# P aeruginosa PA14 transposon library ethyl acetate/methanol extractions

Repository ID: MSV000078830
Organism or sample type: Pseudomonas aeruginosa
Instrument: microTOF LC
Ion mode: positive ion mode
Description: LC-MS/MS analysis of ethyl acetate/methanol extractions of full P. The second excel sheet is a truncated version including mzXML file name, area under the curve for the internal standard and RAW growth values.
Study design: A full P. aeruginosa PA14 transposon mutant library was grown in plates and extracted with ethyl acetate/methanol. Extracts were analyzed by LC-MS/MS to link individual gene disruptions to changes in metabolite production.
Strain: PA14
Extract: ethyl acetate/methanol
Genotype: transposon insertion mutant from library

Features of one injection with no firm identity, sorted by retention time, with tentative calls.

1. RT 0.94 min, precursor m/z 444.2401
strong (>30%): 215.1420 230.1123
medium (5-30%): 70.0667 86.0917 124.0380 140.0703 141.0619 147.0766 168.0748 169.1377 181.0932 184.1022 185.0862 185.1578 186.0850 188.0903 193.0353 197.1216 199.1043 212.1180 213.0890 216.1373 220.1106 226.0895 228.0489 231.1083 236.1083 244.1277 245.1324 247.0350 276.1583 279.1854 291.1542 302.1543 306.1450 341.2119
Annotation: Ion formula probably C25H34NO6+. This spectrum alone may not be enough to confirm it. (p = 0.70).
Peak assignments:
341.2119: C22H29O3+
276.1583: C16H22NO3+
236.1083: C16H14NO+
228.0489: C9H10NO6+
220.1106: C16H14N+
216.1373: C14H18NO+
215.1420: C15H19O+
213.0890: C14H13O2+
188.0903: C8H14NO4+

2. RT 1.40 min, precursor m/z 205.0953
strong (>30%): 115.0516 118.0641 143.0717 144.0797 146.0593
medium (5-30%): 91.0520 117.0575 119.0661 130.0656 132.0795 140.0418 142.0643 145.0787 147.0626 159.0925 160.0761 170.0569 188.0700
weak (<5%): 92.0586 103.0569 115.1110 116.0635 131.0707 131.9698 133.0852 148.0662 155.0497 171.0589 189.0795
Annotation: Likely Tryptophan, NC(Cc1c[nH]c2ccccc12)C(=O)O (C11H12N2O2, [M+H]+). Class: Indoles and derivatives. (p = 0.71).
Candidates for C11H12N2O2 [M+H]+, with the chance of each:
Tryptophan, NC(Cc1c[nH]c2ccccc12)C(=O)O 0.71
other 0.29
Peak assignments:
188.0700: C11H10NO2+ loss of NH3
160.0761: C10H10NO+ loss of CH3NO
159.0925: C10H11N2+ tryptophan immonium
146.0593: C9H8NO+ loss of C2H5NO
144.0797: C10H10N+ loss of CH3NO2
142.0643: C10H8N+ loss of CH5NO2
132.0795: C9H10N+ from *Cc1c[nH]c2ccccc12
130.0656: C9H8N+ indolylmethyl (quinolinium)
118.0641: C8H8N+ from *c1c[nH]c2ccccc12
115.0516: C4H7N2O2+ loss of C7H6
91.0520: C2H7N2O2+

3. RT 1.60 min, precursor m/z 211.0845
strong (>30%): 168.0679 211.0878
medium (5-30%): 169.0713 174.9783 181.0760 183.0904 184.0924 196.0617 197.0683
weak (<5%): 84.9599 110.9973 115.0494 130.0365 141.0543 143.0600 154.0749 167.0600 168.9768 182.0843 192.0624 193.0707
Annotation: Likely Pyocyanin, C[n+]1c2ccccc2nc2c([O-])cccc21 (C13H10N2O, [M+H]+). Class: Diazanaphthalenes. (p = 0.88).
Candidates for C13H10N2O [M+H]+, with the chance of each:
Pyocyanin, C[n+]1c2ccccc2nc2c([O-])cccc21 0.88
other 0.12
Peak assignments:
211.0878: C13H11N2O+ precursor
183.0904: C12H11N2+ loss of CO
181.0760: C12H9N2+ loss of CH2O
167.0600: C11H7N2+ loss of C2H4O
143.0600: C9H7N2+ loss of C4H4O

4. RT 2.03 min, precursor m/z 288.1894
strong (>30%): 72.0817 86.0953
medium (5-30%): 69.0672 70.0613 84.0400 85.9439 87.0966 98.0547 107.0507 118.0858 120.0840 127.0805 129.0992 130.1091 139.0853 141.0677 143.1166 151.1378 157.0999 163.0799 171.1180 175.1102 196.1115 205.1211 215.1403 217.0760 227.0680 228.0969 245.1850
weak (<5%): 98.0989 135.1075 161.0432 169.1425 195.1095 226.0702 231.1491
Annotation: [M+H]+ of C13H25N3O4; a weak lead is Ile-Gly-Val, CCC(C)C(N)C(=O)NCC(=O)NC(C(=O)O)C(C)C or something close to it. (p = 0.51).
Candidates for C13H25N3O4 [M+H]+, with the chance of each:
Ile-Gly-Val, CCC(C)C(N)C(=O)NCC(=O)NC(C(=O)O)C(C)C 0.51
Leu-Gly-Val, CC(C)CC(N)C(=O)NCC(=O)NC(C(=O)O)C(C)C 0.06
other 0.43
Peak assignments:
245.1850: C12H25N2O3+ loss of HNCO
215.1403: C10H19N2O3+ loss of C3H7NO
157.0999: C12H13+
143.1166: C7H15N2O+
141.0677: C6H9N2O2+
139.0853: C7H11N2O+
118.0858: C5H12NO2+
107.0507: C7H7O+
86.0953: C5H12N+
72.0817: C4H10N+

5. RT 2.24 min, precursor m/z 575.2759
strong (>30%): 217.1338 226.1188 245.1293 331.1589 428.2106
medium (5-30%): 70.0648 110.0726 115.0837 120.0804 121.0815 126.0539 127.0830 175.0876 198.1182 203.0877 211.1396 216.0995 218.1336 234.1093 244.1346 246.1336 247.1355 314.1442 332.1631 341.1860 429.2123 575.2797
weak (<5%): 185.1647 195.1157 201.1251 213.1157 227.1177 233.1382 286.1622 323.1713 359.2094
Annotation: [M+H]+ of C27H38N6O8; probably NC(=O)CCC(NC(=O)C1CCCN1C(=O)C1CCCN1C(=O)C(N)Cc1ccccc1)C(=O)NC(CO)C(=O)O or a near isomer. Class: Polypeptides. (p = 0.73).
Candidates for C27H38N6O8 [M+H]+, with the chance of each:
NC(=O)CCC(NC(=O)C1CCCN1C(=O)C1CCCN1C(=O)C(N)Cc1ccccc1)C(=O)NC(CO)C(=O)O 0.73
other 0.27
Peak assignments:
575.2797: C27H39N6O8+ precursor
314.1442: C12H20N5O5+
245.1293: C14H17N2O2+
244.1346: C15H18NO2+
234.1093: C8H16N3O5+
227.1177: C14H15N2O+
226.1188: C10H16N3O3+
217.1338: C13H17N2O+
211.1396: C6H19N4O4+
195.1157: C15H15+
185.1647: C10H21N2O+
175.0876: C10H11N2O+
126.0539: C6H8NO2+
120.0804: C8H10N+
70.0648: C4H8N+

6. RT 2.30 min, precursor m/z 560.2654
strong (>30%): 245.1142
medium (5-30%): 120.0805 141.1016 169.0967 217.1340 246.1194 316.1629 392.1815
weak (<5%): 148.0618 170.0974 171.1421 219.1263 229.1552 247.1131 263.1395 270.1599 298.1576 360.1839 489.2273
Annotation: [M+H]+ of C27H37N5O8; probably CC(N)C(=O)N1CCCC1C(=O)NC(Cc1ccccc1)C(=O)N1CCCC1C(=O)NC(CCC(=O)O)C(=O)O or a near isomer. (p = 0.77).
Candidates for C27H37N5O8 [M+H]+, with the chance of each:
CC(N)C(=O)N1CCCC1C(=O)NC(Cc1ccccc1)C(=O)N1CCCC1C(=O)NC(CCC(=O)O)C(=O)O 0.77
other 0.23
Peak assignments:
217.1340: C13H17N2O+
169.0967: C8H13N2O2+
141.1016: C7H13N2O+
120.0805: C8H10N+

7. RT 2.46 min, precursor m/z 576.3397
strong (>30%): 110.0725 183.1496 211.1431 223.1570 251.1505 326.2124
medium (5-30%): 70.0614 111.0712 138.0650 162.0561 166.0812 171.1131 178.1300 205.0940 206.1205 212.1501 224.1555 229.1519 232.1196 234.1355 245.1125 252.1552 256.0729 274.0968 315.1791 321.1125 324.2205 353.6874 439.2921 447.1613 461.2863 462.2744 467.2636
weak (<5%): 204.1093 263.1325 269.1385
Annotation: Ion formula probably C29H46N5O7+. Another ion of the same compound would help confirm this. (p = 0.66).
Peak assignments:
467.2636: C26H35N4O4+
326.2124: C21H28NO2+
274.0968: C17H12N3O+
263.1325: C9H19N4O5+
245.1125: C10H17N2O5+
229.1519: C11H21N2O3+
212.1501: C9H18N5O+
211.1431: C11H19N2O2+
205.0940: C6H13N4O4+
204.1093: C6H14N5O3+
183.1496: C10H19N2O+
178.1300: C5H16N5O2+
171.1131: C8H15N2O2+
166.0812: C4H12N3O4+
162.0561: C9H8NO2+
138.0650: C6H8N3O+

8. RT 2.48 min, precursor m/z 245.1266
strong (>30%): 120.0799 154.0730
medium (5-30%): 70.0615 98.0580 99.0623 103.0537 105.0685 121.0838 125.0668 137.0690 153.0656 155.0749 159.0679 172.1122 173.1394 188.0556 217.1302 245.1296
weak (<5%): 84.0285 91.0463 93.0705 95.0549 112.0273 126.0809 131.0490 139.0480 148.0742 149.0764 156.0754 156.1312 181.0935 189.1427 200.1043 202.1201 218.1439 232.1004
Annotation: [M+H]+ of C14H16N2O2; probably cyclo(L-Phe-D-Pro), O=C1NC(Cc2ccccc2)C(=O)N2CCCC12 or a near isomer. (p = 0.81).
Candidates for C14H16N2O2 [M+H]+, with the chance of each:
cyclo(L-Phe-D-Pro), O=C1NC(Cc2ccccc2)C(=O)N2CCCC12 0.81
other 0.19
Peak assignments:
245.1296: C14H17N2O2+ precursor
172.1122: C12H14N+ loss of C2H3NO2
153.0656: C7H9N2O2+ loss of C7H8
120.0799: C8H10N+
105.0685: C8H9+
103.0537: C8H7+

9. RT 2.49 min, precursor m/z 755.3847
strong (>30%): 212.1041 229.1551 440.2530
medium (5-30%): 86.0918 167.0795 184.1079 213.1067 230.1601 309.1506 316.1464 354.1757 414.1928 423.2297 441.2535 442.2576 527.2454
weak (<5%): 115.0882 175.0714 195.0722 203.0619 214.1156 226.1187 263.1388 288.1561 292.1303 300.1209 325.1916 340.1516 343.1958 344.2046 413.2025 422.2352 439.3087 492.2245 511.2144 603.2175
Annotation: Likely formula C33H54N8O12 ([M+H]+, ion C33H55N8O12+). (p = 0.87).
Peak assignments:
229.1551: C11H21N2O3+
212.1041: C9H14N3O3+
184.1079: C8H14N3O2+

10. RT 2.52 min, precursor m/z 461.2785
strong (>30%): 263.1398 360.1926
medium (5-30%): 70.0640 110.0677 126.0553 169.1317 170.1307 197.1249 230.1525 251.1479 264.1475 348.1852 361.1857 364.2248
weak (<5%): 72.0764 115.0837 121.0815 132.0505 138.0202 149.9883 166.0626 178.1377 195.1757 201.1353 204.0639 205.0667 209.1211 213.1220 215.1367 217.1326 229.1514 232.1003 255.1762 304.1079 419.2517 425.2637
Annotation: Likely formula C22H38N4O5 ([M+Na]+, ion C22H38N4NaO5+). Another ion of the same compound would help confirm this. (p = 0.85).
Peak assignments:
419.2517: C21H36N2NaO5+ loss of CH2N2
348.1852: C16H27N3NaO4+
263.1398: C14H19N2O3+
229.1514: C9H22N2NaO3+
126.0553: C6H8NO2+
110.0677: C3H9N3Na+
70.0640: C4H8N+

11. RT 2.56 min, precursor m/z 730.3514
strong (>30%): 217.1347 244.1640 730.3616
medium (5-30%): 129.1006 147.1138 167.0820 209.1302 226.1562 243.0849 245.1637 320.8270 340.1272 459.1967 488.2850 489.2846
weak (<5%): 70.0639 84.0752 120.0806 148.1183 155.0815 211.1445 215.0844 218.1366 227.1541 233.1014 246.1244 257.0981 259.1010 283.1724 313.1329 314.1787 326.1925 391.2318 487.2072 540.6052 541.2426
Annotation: Likely formula C35H51N7O8S ([M+H]+, ion C35H52N7O8S+). Class: Carboxylic acids and derivatives. (p = 0.83).
Peak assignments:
730.3616: C35H52N7O8S+ precursor
245.1637: C15H21N2O+
244.1640: C11H22N3O3+
226.1562: C11H20N3O2+
211.1445: C11H19N2O2+
167.0820: C8H11N2O2+
155.0815: C7H11N2O2+
147.1138: C6H15N2O2+

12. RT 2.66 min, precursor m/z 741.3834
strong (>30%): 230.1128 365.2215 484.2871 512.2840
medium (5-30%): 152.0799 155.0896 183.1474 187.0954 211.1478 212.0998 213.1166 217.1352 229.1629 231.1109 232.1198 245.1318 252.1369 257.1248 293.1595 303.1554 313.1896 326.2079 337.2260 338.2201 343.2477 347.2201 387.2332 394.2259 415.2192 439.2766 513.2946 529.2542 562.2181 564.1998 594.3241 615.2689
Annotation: Ion formula probably C37H53N6O10+. Another ion of the same compound would help confirm this. (p = 0.78).
Peak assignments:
562.2181: C25H32N5O10+
245.1318: C19H17+
230.1128: C9H16N3O4+
217.1352: C13H17N2O+
211.1478: C16H19+

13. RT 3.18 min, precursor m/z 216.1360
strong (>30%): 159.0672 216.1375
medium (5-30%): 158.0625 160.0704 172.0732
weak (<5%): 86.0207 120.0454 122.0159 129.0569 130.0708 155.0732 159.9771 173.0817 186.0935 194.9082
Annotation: [M+H]+ of C14H17NO; best candidate, uncertain: Pseudane V, CCCCCc1cc(=O)c2ccccc2[nH]1. Class: Quinolines and derivatives. (p = 0.54).
Candidates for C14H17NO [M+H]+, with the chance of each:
Pseudane V, CCCCCc1cc(=O)c2ccccc2[nH]1 0.54
2-isopentylquinoline-4-one, CC(C)CCc1cc(=O)c2ccccc2[nH]1 0.10
other 0.36

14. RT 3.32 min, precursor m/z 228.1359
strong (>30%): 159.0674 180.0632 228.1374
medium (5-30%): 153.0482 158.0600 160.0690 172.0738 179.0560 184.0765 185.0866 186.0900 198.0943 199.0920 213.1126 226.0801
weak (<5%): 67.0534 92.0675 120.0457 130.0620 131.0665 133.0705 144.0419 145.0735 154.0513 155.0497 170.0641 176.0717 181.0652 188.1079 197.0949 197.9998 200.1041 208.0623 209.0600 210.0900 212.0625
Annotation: Likely formula C15H17NO ([M+H]+, ion C15H18NO+). (p = 0.76).
Peak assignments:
228.1374: C15H18NO+ precursor
186.0900: C12H12NO+ loss of C3H6
184.0765: C12H10NO+ loss of C3H8
172.0738: C11H10NO+ loss of C4H8
158.0600: C10H8NO+ loss of C5H10

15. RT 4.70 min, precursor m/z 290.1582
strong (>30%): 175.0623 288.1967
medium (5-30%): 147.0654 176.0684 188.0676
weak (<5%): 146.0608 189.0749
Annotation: Ion formula probably C14H20N5O2+. Much of the strong signal is not assigned to this ion.

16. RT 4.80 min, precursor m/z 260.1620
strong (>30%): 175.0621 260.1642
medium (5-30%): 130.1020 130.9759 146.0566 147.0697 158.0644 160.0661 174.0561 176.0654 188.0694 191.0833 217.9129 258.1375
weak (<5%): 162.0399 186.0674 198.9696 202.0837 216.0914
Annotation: [M+H]+ of C16H21NO2; best candidate, uncertain: 2-heptyl-3-hydroxy-4(1H)-Quinolone, CCCCCCCc1nc2ccccc2c(O)c1O.
